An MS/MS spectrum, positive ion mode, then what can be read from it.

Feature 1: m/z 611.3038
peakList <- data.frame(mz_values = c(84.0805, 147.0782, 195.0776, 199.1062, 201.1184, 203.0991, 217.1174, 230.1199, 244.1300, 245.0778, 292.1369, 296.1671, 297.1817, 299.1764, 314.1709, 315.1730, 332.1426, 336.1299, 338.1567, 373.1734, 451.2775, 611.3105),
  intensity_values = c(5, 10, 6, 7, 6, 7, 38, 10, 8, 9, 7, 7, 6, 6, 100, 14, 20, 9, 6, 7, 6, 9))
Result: Low-mass fragments fit 84.0805 C5H10N+. Retention 157 s.

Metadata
Instrument: maXis
Treatment: Phenalanocholic acid
Time: 0 h
Setting: bioreactor
Data set: Bile Acid Bioreactor Samples
Accession: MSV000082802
